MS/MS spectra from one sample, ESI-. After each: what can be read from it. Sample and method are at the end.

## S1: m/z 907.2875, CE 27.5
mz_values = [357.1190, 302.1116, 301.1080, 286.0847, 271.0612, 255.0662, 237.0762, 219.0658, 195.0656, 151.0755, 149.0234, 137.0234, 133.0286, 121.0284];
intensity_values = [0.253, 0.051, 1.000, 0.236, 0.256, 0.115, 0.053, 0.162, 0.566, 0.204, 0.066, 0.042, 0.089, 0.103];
assignment = ["C16H21O9-", "", "C17H17O5-", "C16H14O5-•", "C15H11O5-", "C15H11O4-", "C12H13O5-", "C12H11O4-", "C10H11O4-", "C9H11O2-", "", "", "C8H5O2-", ""]
Assignment: Ion formula probably C42H51O22-.

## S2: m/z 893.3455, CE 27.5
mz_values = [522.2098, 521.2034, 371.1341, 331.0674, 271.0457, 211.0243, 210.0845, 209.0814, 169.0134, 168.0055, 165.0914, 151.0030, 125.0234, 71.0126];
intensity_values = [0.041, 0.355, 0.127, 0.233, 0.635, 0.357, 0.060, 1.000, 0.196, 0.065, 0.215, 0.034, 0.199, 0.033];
assignment = ["", "C26H33O11-", "C17H23O9-", "C13H15O10-", "C11H11O8-", "C9H7O6-", "", "C11H13O4-", "C7H5O5-", "", "C10H13O2-", "", "", ""]
Assignment: Ion formula probably C43H57O20-.

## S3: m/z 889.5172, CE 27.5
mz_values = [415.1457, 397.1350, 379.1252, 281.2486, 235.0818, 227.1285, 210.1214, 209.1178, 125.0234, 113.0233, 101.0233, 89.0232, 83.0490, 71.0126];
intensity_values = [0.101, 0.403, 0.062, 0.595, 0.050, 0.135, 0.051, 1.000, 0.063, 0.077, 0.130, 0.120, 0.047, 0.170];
assignment = ["C15H27O13-", "C15H25O12-", "C15H23O11-", "C18H33O2-", "C9H15O7-", "C12H19O4-", "", "C12H17O3-", "", "", "", "", "", ""]
Assignment: Ion formula probably C45H77O17-.

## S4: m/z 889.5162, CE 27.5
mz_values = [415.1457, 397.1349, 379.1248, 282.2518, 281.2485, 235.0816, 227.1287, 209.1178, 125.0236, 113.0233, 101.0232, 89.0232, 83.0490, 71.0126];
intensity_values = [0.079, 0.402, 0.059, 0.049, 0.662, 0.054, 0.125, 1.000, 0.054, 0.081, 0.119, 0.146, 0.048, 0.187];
assignment = ["C15H27O13-", "C15H25O12-", "C15H23O11-", "", "C18H33O2-", "C9H15O7-", "C12H19O4-", "C12H17O3-", "C6H5O3-", "", "", "", "", ""]
Assignment: Ion formula probably C45H77O17-.

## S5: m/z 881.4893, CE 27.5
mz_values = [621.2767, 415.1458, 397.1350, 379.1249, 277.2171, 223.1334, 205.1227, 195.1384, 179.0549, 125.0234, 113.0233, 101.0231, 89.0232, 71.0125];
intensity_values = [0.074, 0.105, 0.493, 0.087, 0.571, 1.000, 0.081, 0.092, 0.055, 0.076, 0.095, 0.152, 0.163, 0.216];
assignment = ["C28H45O15-", "C15H27O13-", "C15H25O12-", "C15H23O11-", "C18H29O2-", "C13H19O3-", "C13H17O2-", "C12H19O2-", "", "", "", "", "", ""]
Assignment: Ion formula probably C46H73O16-.

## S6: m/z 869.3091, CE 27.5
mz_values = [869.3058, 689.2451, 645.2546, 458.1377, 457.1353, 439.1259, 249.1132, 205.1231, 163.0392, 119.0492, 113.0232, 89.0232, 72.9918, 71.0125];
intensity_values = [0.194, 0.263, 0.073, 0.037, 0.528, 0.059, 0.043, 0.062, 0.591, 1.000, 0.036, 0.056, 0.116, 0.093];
assignment = ["C40H53O21- (precursor)", "C34H41O15-", "C33H41O13-", "", "C20H25O12-", "C20H23O11-", "C14H17O4-", "C13H17O2-", "C9H7O3-", "", "", "", "", ""]
Assignment: Ion formula probably C40H53O21-.

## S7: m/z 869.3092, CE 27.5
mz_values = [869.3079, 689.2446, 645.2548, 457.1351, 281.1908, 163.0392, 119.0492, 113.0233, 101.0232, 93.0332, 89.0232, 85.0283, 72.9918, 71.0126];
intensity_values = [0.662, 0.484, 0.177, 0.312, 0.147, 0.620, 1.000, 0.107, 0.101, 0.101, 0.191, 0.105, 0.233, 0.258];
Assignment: Ion formula probably C40H53O21-.

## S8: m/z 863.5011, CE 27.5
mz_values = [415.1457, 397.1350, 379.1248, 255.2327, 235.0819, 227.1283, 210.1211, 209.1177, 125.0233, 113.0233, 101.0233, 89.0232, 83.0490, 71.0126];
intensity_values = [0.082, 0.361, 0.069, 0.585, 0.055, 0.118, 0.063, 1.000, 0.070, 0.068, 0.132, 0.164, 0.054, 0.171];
assignment = ["C15H27O13-", "C15H25O12-", "C15H23O11-", "C16H31O2-", "C9H15O7-", "C12H19O4-", "", "C12H17O3-", "", "", "", "", "", ""]
Assignment: Ion formula probably C43H75O17-.

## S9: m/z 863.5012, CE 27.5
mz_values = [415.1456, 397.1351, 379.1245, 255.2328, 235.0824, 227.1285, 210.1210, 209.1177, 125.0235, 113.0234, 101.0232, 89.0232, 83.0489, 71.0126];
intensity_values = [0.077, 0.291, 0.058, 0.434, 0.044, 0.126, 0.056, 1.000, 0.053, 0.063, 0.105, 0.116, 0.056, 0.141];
assignment = ["C15H27O13-", "C15H25O12-", "C15H23O11-", "C16H31O2-", "C9H15O7-", "C12H19O4-", "", "C12H17O3-", "C6H5O3-", "", "", "", "", ""]
Assignment: Ion formula probably C43H75O17-.

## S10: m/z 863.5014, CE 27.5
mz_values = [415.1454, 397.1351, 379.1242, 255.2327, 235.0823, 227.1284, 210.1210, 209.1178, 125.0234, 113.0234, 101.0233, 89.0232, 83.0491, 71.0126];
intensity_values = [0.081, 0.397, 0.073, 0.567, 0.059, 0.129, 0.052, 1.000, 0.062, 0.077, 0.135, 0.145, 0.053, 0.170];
assignment = ["C15H27O13-", "C15H25O12-", "C15H23O11-", "C16H31O2-", "C9H15O7-", "C12H19O4-", "", "C12H17O3-", "", "", "", "", "", ""]
Assignment: Ion formula probably C43H75O17-.

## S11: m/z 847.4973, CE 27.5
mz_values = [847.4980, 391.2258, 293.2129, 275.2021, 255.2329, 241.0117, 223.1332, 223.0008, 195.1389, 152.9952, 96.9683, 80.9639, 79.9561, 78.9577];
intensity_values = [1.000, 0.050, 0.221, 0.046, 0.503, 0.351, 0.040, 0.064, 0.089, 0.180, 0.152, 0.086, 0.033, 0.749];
assignment = ["C43H76O14P- (precursor)", "C19H36O6P-", "C18H29O3-", "C18H27O2-", "C16H31O2-", "C6H10O8P-", "C13H19O3-", "C6H8O7P-", "C12H19O2-", "C3H6O5P-", "", "", "", ""]
Assignment: The ion is C43H76O14P-. Class: Glycerophospholipids.

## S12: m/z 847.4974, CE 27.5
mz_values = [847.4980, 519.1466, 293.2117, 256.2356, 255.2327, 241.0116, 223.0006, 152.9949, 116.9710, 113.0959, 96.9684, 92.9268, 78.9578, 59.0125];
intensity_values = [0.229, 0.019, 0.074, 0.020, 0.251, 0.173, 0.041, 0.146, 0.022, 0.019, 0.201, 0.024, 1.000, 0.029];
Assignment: The ion is C43H76O14P-.

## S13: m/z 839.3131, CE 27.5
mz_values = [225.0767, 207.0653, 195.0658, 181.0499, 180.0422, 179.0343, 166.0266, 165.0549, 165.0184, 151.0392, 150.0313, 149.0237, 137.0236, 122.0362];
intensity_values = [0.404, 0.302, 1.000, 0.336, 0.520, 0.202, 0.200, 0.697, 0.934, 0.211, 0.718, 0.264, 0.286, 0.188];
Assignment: Low-mass fragments fit 150.0313 C6H4N3O2-, 122.0362 C5H4N3O-.

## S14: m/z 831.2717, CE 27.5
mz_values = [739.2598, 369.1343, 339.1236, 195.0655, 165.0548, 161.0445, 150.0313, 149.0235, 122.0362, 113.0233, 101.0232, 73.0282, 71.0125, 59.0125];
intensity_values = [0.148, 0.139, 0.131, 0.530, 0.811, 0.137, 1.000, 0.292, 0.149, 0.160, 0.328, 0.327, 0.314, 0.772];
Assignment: Low-mass fragments fit 150.0313 C6H4N3O2-, 122.0362 C5H4N3O-.

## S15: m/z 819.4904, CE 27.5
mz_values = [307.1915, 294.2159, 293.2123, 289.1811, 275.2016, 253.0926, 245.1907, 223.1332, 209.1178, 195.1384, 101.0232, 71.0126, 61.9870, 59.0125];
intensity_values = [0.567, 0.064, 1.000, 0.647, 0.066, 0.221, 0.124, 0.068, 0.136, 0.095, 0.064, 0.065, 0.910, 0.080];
assignment = ["C18H27O4-", "", "C18H29O3-", "C18H25O3-", "C18H27O2-", "C9H17O8-", "C17H25O-", "C13H19O3-", "C12H17O3-", "C12H19O2-", "", "", "", ""]
Assignment: Ion formula probably C45H71O13-.

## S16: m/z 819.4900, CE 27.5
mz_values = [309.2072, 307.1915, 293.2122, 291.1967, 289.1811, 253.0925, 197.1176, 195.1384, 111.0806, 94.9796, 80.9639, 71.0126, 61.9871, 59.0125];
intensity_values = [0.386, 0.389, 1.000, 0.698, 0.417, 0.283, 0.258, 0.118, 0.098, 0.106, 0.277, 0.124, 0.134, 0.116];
assignment = ["C18H29O4-", "C18H27O4-", "C18H29O3-", "C18H27O3-", "C18H25O3-", "C9H17O8-", "C11H17O3-", "C12H19O2-", "", "", "", "", "", ""]
Assignment: Ion formula probably C45H71O13-.

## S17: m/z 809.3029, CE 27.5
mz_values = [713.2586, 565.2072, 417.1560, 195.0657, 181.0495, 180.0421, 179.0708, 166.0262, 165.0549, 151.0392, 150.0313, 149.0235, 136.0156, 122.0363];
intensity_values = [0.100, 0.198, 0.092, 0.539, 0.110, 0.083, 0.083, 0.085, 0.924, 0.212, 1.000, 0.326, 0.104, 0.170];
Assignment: Low-mass fragments fit 166.0262 C6H4N3O3-, 150.0313 C6H4N3O2-, 122.0363 C5H4N3O-.

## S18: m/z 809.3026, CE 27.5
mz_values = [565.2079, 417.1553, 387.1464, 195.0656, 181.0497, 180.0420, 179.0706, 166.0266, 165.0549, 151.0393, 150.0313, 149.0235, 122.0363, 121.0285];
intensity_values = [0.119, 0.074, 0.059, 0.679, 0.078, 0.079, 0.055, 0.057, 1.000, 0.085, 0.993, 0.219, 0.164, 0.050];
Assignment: Low-mass fragments fit 150.0313 C6H4N3O2-, 122.0363 C5H4N3O-.

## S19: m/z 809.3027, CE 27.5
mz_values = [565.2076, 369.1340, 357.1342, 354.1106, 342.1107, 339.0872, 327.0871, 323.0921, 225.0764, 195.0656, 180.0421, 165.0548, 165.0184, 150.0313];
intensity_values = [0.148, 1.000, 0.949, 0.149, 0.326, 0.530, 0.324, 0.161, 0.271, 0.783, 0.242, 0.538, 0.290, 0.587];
assignment = ["C31H33O10-", "C21H21O6-", "C20H21O6-", "C20H18O6-•", "C19H18O6-•", "C19H15O6-", "C18H15O6-", "C19H15O5-", "C11H13O5-", "C10H11O4-", "C9H8O4-•", "C9H9O3-", "C8H5O4-", "C8H6O3-•"]
Assignment: Tentatively COc1cc(C(O)C(CO)Oc2c(OC)cc(C(O)C(CO)Oc3c(OC)cc(C4Oc5c(OC)cc(C=CCO)cc5C4CO)cc3OC)cc2OC)ccc1O or a related isomer (C42H50O16, [M-H]-).
Chance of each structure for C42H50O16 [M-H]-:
  COc1cc(C(O)C(CO)Oc2c(OC)cc(C(O)C(CO)Oc3c(OC)cc(C4Oc5c(OC)cc(C=CCO)cc5C4CO)cc3OC)cc2OC)ccc1O, p=37%
  Phyllostadimer A, COc1cc(C(O)C2COC(c3cc(OC)c(O)c(OC)c3)C(C3COC(C(O)c4ccc(O)c(OC)c4)COC3c3cc(OC)c(O)c(OC)c3)CO2)ccc1O, p=10%
  COc1cc(C(O)C(CO)Oc2c(OC)cc(C3OCC4C(c5cc(OC)c(OC(CO)C(O)c6ccc(O)c(OC)c6)c(OC)c5)OCC34)cc2OC)ccc1O, p=3%
  something else, p=50%

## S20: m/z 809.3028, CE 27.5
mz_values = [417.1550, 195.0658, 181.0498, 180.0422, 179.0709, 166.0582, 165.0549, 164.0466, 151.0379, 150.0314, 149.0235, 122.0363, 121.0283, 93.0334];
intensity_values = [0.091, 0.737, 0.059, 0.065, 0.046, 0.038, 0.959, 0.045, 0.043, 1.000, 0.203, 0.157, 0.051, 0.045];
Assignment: Low-mass fragments fit 150.0314 C6H4N3O2-, 122.0363 C5H4N3O-.

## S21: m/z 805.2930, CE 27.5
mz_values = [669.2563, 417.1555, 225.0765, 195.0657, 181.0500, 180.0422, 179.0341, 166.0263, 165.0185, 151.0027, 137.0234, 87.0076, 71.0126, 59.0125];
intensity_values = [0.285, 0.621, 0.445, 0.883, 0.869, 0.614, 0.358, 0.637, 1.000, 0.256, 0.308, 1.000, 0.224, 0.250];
assignment = ["C35H41O13-", "C22H25O8-", "C11H13O5-", "C10H11O4-", "C9H9O4-", "C9H8O4-•", "C9H7O4-", "C8H6O4-•", "C8H5O4-", "", "", "", "", ""]
Assignment: Ion formula probably C39H49O18-.

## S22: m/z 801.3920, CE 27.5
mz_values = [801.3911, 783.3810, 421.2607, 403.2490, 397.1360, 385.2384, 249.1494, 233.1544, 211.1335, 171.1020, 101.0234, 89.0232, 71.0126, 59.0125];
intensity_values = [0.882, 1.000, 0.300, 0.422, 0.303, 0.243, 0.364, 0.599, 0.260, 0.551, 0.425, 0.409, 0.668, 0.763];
assignment = ["C39H61O17- (precursor)", "C39H59O16-", "C24H37O6-", "C24H35O5-", "C15H25O12-", "C24H33O4-", "C15H21O3-", "C15H21O2-", "C12H19O3-", "C9H15O3-", "", "", "", ""]
Assignment: Ion formula probably C39H61O17-.

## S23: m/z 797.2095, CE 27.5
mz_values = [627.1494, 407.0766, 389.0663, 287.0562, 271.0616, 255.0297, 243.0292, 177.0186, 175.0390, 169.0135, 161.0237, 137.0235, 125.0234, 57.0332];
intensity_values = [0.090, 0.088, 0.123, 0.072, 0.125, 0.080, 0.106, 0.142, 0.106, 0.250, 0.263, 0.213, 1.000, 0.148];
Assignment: Ion formula probably C42H37O16-.

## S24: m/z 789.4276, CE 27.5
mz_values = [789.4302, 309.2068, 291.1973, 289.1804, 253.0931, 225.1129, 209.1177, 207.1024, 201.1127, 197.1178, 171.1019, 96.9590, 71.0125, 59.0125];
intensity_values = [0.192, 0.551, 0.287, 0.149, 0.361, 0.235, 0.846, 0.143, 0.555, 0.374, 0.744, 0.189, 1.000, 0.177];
assignment = ["C39H65O16- (precursor)", "C18H29O4-", "C18H27O3-", "C18H25O3-", "C9H17O8-", "C12H17O4-", "C12H17O3-", "C12H15O3-", "C10H17O4-", "C11H17O3-", "C9H15O3-", "", "", ""]
Assignment: C39H65O16-; most likely C39H66O16 as [M-H]-. No structure assigned.

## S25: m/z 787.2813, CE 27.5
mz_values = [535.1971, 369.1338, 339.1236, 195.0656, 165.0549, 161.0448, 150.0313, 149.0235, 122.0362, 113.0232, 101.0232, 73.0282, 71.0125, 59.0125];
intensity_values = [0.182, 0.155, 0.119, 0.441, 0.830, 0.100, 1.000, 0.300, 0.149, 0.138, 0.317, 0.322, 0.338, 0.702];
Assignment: Low-mass fragments fit 150.0313 C6H4N3O2-, 122.0362 C5H4N3O-.

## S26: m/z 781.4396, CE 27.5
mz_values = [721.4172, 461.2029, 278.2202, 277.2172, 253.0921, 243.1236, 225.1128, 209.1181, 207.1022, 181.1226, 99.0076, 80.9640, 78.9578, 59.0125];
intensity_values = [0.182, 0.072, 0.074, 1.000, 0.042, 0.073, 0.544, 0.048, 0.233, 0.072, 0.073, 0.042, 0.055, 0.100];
assignment = ["C39H61O12-", "C21H33O11-", "", "C18H29O2-", "C9H17O8-", "C12H19O5-", "C12H17O4-", "C12H17O3-", "C12H15O3-", "C11H17O2-", "", "", "", ""]
Assignment: Ion formula probably C41H65O14-.

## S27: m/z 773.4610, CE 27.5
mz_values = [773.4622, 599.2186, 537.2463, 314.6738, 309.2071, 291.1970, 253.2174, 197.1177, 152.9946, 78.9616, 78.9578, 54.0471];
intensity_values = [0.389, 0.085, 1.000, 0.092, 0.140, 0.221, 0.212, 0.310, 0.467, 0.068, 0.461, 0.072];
assignment = ["C40H70O12P- (precursor)", "", "C24H42O11P-", "", "C18H29O4-", "C18H27O3-", "C16H29O2-", "C11H17O3-", "", "", "", ""]
Assignment: Ion formula probably C40H70O12P-.

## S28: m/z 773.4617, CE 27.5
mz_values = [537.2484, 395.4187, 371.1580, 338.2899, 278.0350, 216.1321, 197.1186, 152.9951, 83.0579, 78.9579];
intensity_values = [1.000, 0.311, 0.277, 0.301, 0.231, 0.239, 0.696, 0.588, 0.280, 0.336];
assignment = ["C24H42O11P-", "", "", "", "C13H11O5P-•", "", "C11H17O3-", "C3H6O5P-", "", ""]
Assignment: A weak lead: PA 35:4;O2, C38H67O10P, [M+CH3COO]-.

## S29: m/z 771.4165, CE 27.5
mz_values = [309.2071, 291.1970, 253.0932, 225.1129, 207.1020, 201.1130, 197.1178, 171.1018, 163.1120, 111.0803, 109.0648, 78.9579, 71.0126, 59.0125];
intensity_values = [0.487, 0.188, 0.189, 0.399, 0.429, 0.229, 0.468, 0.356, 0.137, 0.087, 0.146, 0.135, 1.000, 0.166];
assignment = ["C18H29O4-", "C18H27O3-", "C9H17O8-", "C12H17O4-", "C12H15O3-", "C10H17O4-", "C11H17O3-", "C9H15O3-", "C11H15O-", "", "", "", "", ""]
Assignment: Ion formula probably C39H63O15-.

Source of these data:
Species named by the depositors: Indigofera bungeana
Acquired on: Q Exactive
Dataset: Reference metabolome of Indigofera bungeana, several tissues, redundant spectra removed
